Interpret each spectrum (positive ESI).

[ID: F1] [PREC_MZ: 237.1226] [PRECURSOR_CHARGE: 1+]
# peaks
[55.0545,54] <C4H7+ (C8H10N2O3 lost)>
[83.0492,30]
[87.0440,30]
[99.0804,81] <C6H11O+ (C6H6N2O2 lost)>
[101.0598,153] <C5H9O2+ (C7H8N2O lost)>
[120.0804,32]
[121.0395,44] <C6H5N2O+ (C6H12O2 lost)>
[137.1074,234] <C8H13N2+ (C4H4O3 lost)>
[139.0502,830] <C6H7N2O2+ (C6H10O lost)>
[146.0599,30]
[148.1121,17]
[151.1227,32]
[153.0412,23]
[175.1229,24]
[189.0552,19]
[193.0319,24]
[204.0242,42]
[207.0104,37]
[219.1130,20]
[222.0351,58]
[237.1233,999] <C12H17N2O3+ precursor>
END
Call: Likely formula C12H16N2O3 ([M+H]+, ion C12H17N2O3+). This scan alone may not settle the call. It comes off at 493 s.

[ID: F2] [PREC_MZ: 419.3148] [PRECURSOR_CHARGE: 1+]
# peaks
[57.0702,413] <C4H9+>
[58.0571,50]
[70.0652,86]
[71.0855,999] <C5H11+>
[76.9826,60]
[84.0807,77]
[85.1010,548] <C6H13+>
[149.0234,600] <C8H5O3+>
[166.1038,60]
[174.1109,60]
[186.8192,64]
[240.8172,65]
[249.0302,61]
END
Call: Likely formula C26H42O4 ([M+H]+, ion C26H43O4+). It comes off at 508 s.
Possible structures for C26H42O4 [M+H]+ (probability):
Diisononyl phthalate, CC(C)CCCCCCOC(=O)c1ccccc1C(=O)OCCCCCCC(C)C, p=0.30
Bis(3,5,5-trimethylhexyl) phthalate, CC(CCOC(=O)c1ccccc1C(=O)OCCC(C)CC(C)(C)C)CC(C)(C)C, p=0.05
bis(2,4-dimethylheptyl) benzene-1,2-dicarboxylate, CCCC(C)CC(C)COC(=O)c1ccccc1C(=O)OCC(C)CC(C)CCC, p=0.03
not listed, p=0.62

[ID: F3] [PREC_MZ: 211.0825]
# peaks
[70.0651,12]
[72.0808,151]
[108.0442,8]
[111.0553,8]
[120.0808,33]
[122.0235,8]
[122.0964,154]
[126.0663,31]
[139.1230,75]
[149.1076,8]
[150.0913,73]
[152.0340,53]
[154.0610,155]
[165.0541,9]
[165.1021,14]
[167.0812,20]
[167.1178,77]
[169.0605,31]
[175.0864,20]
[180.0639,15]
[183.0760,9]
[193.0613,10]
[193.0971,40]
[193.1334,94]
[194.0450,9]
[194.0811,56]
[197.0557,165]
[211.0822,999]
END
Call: Ion formula C8H11N4O3+; adduct and structure open. This scan alone may not settle the call. It comes off at 505 s.

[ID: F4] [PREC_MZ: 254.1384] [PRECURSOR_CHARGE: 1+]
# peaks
[55.0544,49] <C4H7+ (C9H13NO4 lost)>
[56.0493,10]
[83.0490,17] <C5H7O+ (C8H13NO3 lost)>
[100.0748,12] <C5H10NO+ (C8H10O3 lost)>
[101.0598,129] <C5H9O2+ (C8H11NO2 lost)>
[114.0541,14] <C5H8NO2+ (C8H12O2 lost)>
[123.0436,20] <C7H7O2+ (C6H13NO2 lost)>
[136.0758,229] <C8H10NO+ (C5H10O3 lost)>
[140.0336,17] <C6H6NO3+ (C7H14O lost)>
[140.0677,29]
[154.0495,37] <C7H8NO3+ (C6H12O lost)>
[154.0863,244] <C8H12NO2+ (C5H8O2 lost)>
[156.1012,53] <C8H14NO2+ (C5H6O2 lost)>
[176.0680,14]
[183.0791,13]
[190.0862,22] <C11H12NO2+ (C2H8O2 lost)>
[192.0647,14] <C10H10NO3+ (C3H10O lost)>
[206.0836,19]
[208.0416,26]
[208.0955,37]
[210.0743,33]
[218.0799,17]
[231.1083,13]
[236.0913,86]
[236.1260,16]
[254.1373,999] <C13H20NO4+ precursor>
END
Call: Best ion formula, uncertain: C13H20NO4+. It comes off at 501 s.

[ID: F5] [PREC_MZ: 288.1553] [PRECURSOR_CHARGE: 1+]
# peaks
[70.0654,28]
[84.0807,38]
[86.0962,22]
[116.0707,26]
[126.0912,28]
[129.1018,27]
[141.1108,155]
[154.0866,60] <C8H12NO2+ (C4H10N2O3 lost)>
[154.1145,29]
[155.0901,215]
[199.1075,999] <C9H15N2O3+ (C3H7NO2 lost)>
[211.0621,26]
[240.1343,103] <C11H18N3O3+ (CH4O2 lost)>
[241.1465,58]
[252.1333,102] <C12H18N3O3+ (2 H2O lost)>
[271.1750,22]
END
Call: Likely formula C12H21N3O5 ([M+H]+, ion C12H22N3O5+). It comes off at 492 s.

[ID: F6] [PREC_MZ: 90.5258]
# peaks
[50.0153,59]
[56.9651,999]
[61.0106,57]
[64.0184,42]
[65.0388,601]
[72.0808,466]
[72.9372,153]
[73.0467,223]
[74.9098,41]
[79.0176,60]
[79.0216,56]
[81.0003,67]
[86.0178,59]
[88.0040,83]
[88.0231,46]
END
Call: No confident formula. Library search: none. It comes off at 496 s.

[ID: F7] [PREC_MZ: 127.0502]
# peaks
[53.0390,27] <C4H5+ (CH2N2O2 lost)>
[53.9393,16]
[54.0341,13] <C3H4N+ (C2H3NO2 lost)>
[55.0181,35] <C3H3O+ (C2H4N2O lost)>
[56.0498,20] <C3H6N+ (C2HNO2 lost)>
[57.0339,12] <C3H5O+ (C2H2N2O lost)>
[61.0285,9] <C2H5O2+ (C3H2N2 lost)>
[67.0544,9]
[67.9347,11]
[69.0334,8]
[71.0492,61] <C4H7O+ (CN2O lost)>
[81.0335,83]
[81.0699,79]
[82.0288,16] <C4H4NO+ (CH3NO lost)>
[84.0443,72] <C4H6NO+ (HNCO lost)>
[85.0284,18] <C4H5O2+ (CH2N2 lost)>
[85.0650,8]
[95.0490,18]
[99.0441,98]
[109.0284,49]
[109.0396,57] <C5H5N2O+ (H2O lost)>
[109.0648,18]
[109.1009,7]
[110.0236,213] <C5H4NO2+ (NH3 lost)>
[127.0501,999] <C5H7N2O2+ precursor>
END
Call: [M+H]+ of C5H6N2O2, probably Thymine, Cc1cnc(O)nc1O. It comes off at 506 s.
Possible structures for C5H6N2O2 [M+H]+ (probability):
Thymine, Cc1cnc(O)nc1O, p=0.88
not listed, p=0.12

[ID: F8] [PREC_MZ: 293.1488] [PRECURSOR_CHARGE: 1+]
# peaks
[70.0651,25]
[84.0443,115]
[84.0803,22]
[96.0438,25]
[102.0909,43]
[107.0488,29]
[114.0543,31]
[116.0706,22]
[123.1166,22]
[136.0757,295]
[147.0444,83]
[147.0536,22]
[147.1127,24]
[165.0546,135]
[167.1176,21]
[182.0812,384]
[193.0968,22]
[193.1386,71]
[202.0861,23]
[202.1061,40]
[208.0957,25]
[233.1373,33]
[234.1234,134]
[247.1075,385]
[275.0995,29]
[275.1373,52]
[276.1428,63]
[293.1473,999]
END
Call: Mass differences fit H2O to 275.1373, C2H6O to 247.1075. Candidate ion formulas, none certain: C15H21N2O4+ (score 0.69, explains 68%). Top candidate: [M+H]+ of C15H20N2O4. Under C15H21N2O4+: main product ions: 247.1075 C13H15N2O3+, 208.0957 C11H14NO3+, 202.0861 C12H12NO2+, 193.0968 C10H13N2O2+, 182.0812 C9H12NO3+, 167.1176 C9H15N2O+, 165.0546 C9H9O3+, 147.1127 C6H15N2O2+, 147.0444 C9H7O2+, 136.0757 C8H10NO+, 123.1166 C9H15+, 116.0706 C5H10NO2+, 114.0543 C5H8NO2+, 107.0488 C7H7O+, 102.0909 C5H12NO+, 96.0438 C5H6NO+, 84.0803 C5H10N+, 84.0443 C4H6NO+, 70.0651 C4H8N+. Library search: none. It comes off at 498 s.

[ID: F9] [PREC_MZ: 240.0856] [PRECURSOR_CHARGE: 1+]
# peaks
[70.0652,29]
[75.0263,49]
[84.0444,27]
[89.0596,24]
[101.0597,48] <C5H9O2+ (C6H5NO3 lost)>
[111.0443,43] <C6H7O2+ (C5H7NO3 lost)>
[129.1021,37]
[133.1052,27]
[136.0399,39]
[140.0339,55] <C6H6NO3+ (C5H8O2 lost)>
[140.0705,105] <C7H10NO2+ (C4H4O3 lost)>
[152.0690,116]
[154.0497,55] <C7H8NO3+ (C4H6O2 lost)>
[166.0862,86] <C9H12NO2+ (C2H2O3 lost)>
[194.0276,35]
[194.0440,27]
[194.0811,999] <C10H12NO3+ (CH2O2 lost)>
[194.1181,33]
[194.1367,87]
[198.0762,25]
[212.0918,49] <C10H14NO4+ (CO lost)>
[222.0726,27]
[222.0903,30]
[222.1111,102]
[240.0863,462] <C11H14NO5+ precursor>
END
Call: Best ion formula, uncertain: C11H14NO5+. This ion alone may not settle the call. It comes off at 490 s.

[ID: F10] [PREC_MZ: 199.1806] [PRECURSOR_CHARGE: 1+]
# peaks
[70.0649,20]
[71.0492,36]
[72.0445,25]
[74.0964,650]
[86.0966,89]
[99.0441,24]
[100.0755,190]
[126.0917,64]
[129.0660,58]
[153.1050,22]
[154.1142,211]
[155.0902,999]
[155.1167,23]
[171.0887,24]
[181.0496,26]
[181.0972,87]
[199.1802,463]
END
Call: Best ion formula, uncertain: C11H23N2O+. This scan alone may not settle the call. It comes off at 504 s.

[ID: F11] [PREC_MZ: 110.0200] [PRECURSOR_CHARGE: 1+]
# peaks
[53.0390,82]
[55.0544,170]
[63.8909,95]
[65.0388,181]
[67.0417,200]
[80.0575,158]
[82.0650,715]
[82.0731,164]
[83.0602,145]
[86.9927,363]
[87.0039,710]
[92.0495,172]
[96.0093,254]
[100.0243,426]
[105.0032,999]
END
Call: Reads as magnesium adduct ion (MgC2H4N3O+). This scan alone may not settle the call. It comes off at 503 s.

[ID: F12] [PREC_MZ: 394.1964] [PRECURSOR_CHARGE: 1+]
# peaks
[55.0546,20]
[72.0807,469] <C4H10N+>
[86.0961,20]
[120.0807,903] <C8H10N+>
[130.0496,23]
[148.0605,185] <C5H10NO4+>
[219.1490,999] <C13H19N2O+ (C6H9NO5 lost)>
[247.1439,277] <C14H19N2O2+ (C5H9NO4 lost)>
[295.1286,424] <C14H19N2O5+ (C5H9NO lost)>
END
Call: Likely formula C19H27N3O6 ([M+H]+, ion C19H28N3O6+). It comes off at 503 s.
Possible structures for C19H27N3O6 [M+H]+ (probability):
Phe-Val-Glu, CC(C)C(NC(=O)C(N)Cc1ccccc1)C(=O)NC(CCC(=O)O)C(=O)O, p=0.23
Val-Phe-Glu, CC(C)C(N)C(=O)NC(Cc1ccccc1)C(=O)NC(CCC(=O)O)C(=O)O, p=0.05
not listed, p=0.72

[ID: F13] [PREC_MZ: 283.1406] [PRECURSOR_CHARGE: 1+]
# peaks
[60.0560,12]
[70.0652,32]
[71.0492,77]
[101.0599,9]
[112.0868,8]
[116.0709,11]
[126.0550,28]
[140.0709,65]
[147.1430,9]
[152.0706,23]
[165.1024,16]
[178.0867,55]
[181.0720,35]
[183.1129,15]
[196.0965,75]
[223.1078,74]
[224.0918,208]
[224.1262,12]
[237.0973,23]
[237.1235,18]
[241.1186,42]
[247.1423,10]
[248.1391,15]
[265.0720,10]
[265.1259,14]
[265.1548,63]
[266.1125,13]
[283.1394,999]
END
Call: Candidate ion formulas, none certain: C12H19N4O4+ (score 0.58, explains 87%). Top candidate: [M+H]+ of C12H18N4O4. Under C12H19N4O4+: fragments: 266.1125 C12H16N3O4+, 241.1186 C11H17N2O4+, 237.0973 C10H13N4O3+, 224.0918 C11H14NO4+, 223.1078 C11H15N2O3+, 196.0965 C10H14NO3+, 183.1129 C9H15N2O2+, 181.0720 C7H9N4O2+, 178.0867 C10H12NO2+, 165.1024 C9H13N2O+, 152.0706 C8H10NO2+, 140.0709 C7H10NO2+, 126.0550 C6H8NO2+, 116.0709 C5H10NO2+, 112.0868 C5H10N3+, 101.0599 C5H9O2+, 71.0492 C4H7O+, 70.0652 C4H8N+. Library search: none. It comes off at 505 s.

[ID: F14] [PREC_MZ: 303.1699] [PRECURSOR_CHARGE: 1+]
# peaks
[86.0964,7]
[105.0698,332] <C8H9+ (C9H14N2O3 lost)>
[158.0811,15] <C7H12NO3+ (C10H11N lost)>
[158.0962,11]
[158.1176,55] <C8H16NO2+ (C9H7NO lost)>
[213.1383,66] <C14H17N2+ (C3H6O3 lost)>
[240.1134,11]
[257.1511,8]
[285.1230,35]
[285.1820,8]
[303.1696,999] <C17H23N2O3+ precursor>
END
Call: Best ion formula, uncertain: C17H23N2O3+. It comes off at 501 s.

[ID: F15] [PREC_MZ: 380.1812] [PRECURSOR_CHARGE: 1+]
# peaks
[72.0808,460] <C4H10N+>
[120.0807,999] <C8H10N+>
[219.1490,876] <C13H19N2O+ (C5H7NO5 lost)>
[247.1439,240] <C14H19N2O2+ (C4H7NO4 lost)>
[281.1129,364] <C13H17N2O5+ (C5H9NO lost)>
[380.1765,50]
END
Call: [M+H]+ of C18H25N3O6; a weak lead is Val-Phe-Asp, CC(C)C(N)C(=O)NC(Cc1ccccc1)C(=O)NC(CC(=O)O)C(=O)O or something close to it. It comes off at 500 s.
Possible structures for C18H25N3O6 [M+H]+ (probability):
Val-Phe-Asp, CC(C)C(N)C(=O)NC(Cc1ccccc1)C(=O)NC(CC(=O)O)C(=O)O, p=0.63
not listed, p=0.37

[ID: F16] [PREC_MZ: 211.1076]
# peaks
[70.0651,92] <C4H8N+ (C6H7NO3 lost)>
[72.0808,552] <C4H10N+ (C6H5NO3 lost)>
[108.0440,84] <C6H6NO+ (C4H9NO2 lost)>
[120.0807,144] <C8H10N+ (C2H5NO3 lost)>
[122.0235,66] <C6H4NO2+ (C4H11NO lost)>
[122.0964,669] <C8H12N+ (C2H3NO3 lost)>
[125.0963,54] <C8H13O+ (C2H2N2O2 lost)>
[126.0662,95]
[139.1228,237] <C8H15N2+ (C2O3 lost)>
[147.0907,44] <C9H11N2+ (CH2O2 + H2O lost)>
[149.0708,52] <C8H9N2O+ (C2H6O2 lost)>
[150.0914,363] <C9H12NO+ (CH3NO2 lost)>
[152.0338,195] <C7H6NO3+ (C3H9N lost)>
[154.0609,456]
[165.0661,43] <C8H9N2O2+ (C2H6O lost)>
[165.1018,146] <C9H13N2O+ (CH2O2 lost)>
[167.0812,175] <C8H11N2O2+ (C2H4O lost)>
[167.1178,359] <C9H15N2O+ (CO2 lost)>
[169.0607,197] <C7H9N2O3+ (C3H6 lost)>
[175.0864,79] <C10H11N2O+ (2 H2O lost)>
[180.0642,163]
[183.0764,72] <C8H11N2O3+ (C2H4 lost)>
[193.0607,103]
[193.0963,284] <C10H13N2O2+ (H2O lost)>
[193.1338,463]
[194.0810,226] <C10H12NO3+ (NH3 lost)>
[197.0556,968]
[211.1078,999] <C10H15N2O3+ precursor>
END
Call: Likely formula C10H14N2O3 ([M+H]+, ion C10H15N2O3+). It comes off at 505 s.

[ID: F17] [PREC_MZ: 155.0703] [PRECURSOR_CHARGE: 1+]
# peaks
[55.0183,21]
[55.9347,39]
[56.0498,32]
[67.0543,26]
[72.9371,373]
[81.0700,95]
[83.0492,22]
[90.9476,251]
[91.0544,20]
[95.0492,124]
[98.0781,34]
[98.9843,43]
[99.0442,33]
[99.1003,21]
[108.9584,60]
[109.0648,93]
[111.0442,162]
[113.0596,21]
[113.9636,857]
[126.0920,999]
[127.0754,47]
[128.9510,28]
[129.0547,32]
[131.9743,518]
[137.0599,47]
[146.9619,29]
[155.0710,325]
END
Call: Ion formula C8H11O3+; adduct and structure open. This scan alone may not settle the call. Some main peaks are unassigned, so the spectrum may be mixed. It comes off at 491 s.

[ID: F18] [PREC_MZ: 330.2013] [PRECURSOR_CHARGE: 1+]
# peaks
[70.0651,176] <C4H8N+>
[72.0809,75] <C4H10N+>
[83.8659,54]
[84.0806,57] <C5H10N+>
[86.0964,201] <C5H12N+>
[114.1559,60]
[116.0705,761] <C5H10NO2+>
[160.8917,79]
[165.9722,57]
[187.1441,999] <C9H19N2O2+ (C6H9NO3 lost)>
[215.1395,231] <C10H19N2O3+ (C5H9NO2 lost)>
[223.0421,549]
[230.0808,101]
[312.0871,88]
[325.2739,73]
END
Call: Likely formula C15H27N3O5 ([M+H]+, ion C15H28N3O5+). It comes off at 506 s.
Possible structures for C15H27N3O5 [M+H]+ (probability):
Thr-Ile-Pro, CCC(C)C(NC(=O)C(N)C(C)O)C(=O)N1CCCC1C(=O)O, p=0.17
Thr-Leu-Pro, CC(C)CC(NC(=O)C(N)C(C)O)C(=O)N1CCCC1C(=O)O, p=0.09
not listed, p=0.74

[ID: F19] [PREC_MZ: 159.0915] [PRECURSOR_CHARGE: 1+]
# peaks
[55.9346,58]
[72.9371,12]
[88.9682,8]
[90.9475,9]
[113.0053,18]
[115.0540,19] <C9H7+ (CH4N2 lost)>
[117.0569,15]
[117.0700,14]
[117.9595,28]
[125.9614,10]
[128.9506,57]
[130.0652,74] <C9H8N+ (CH3N lost)>
[131.0855,18]
[131.1180,128]
[132.0808,363] <C9H10N+ (HCN lost)>
[135.9453,25]
[135.9700,10]
[141.0544,15]
[142.0649,40] <C10H8N+ (NH3 lost)>
[146.9614,43]
[153.9557,23]
[159.0916,999] <C10H11N2+ precursor>
END
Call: Best ion formula, uncertain: C10H11N2+. This scan alone may not settle the call. It comes off at 498 s.

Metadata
Source: Homo sapiens
Treatment: vegan diet
Material: stool
Extract: wet
Method: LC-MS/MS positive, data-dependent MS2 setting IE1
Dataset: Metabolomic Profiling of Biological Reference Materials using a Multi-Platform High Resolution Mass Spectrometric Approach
